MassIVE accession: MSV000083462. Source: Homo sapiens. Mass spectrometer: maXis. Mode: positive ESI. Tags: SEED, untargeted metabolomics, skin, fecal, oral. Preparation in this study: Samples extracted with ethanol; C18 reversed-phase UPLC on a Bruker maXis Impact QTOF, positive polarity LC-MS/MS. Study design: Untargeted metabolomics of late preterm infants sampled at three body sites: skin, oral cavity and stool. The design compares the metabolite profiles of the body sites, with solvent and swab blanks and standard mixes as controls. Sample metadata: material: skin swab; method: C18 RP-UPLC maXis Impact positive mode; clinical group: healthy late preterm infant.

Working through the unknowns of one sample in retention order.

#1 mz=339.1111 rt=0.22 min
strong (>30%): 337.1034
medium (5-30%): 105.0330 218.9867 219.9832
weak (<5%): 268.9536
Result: [M+Na]+ of C18H18O5; best candidate, uncertain: Diethylene glycol dibenzoate, O=C(OCCOCCOC(=O)c1ccccc1)c1ccccc1. What was isolated is the M+2 isotope of that ion. Estimated probability 0.68.

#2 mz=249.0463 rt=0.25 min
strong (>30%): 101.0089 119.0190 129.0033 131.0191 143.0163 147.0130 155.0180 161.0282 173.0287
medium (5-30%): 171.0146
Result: No annotation.

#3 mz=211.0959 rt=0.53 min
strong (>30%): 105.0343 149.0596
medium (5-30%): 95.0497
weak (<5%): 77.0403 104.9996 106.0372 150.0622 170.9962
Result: Likely 2-(2-Hydroxyethoxy)ethyl benzoate, O=C(OCCOCCO)c1ccccc1 (C11H14O4, [M+H]+). Likely class: Benzene and substituted derivatives. Estimated probability 0.75.
Structure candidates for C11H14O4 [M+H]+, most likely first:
- 75% 2-(2-Hydroxyethoxy)ethyl benzoate, O=C(OCCOCCO)c1ccccc1
- 25% something else
Annotated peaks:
- 95.0497: C6H7O+
- 105.0343: C7H5O+ benzoyl
- 149.0596: C9H9O2+ (piece *CCOC(=O)c1ccccc1)
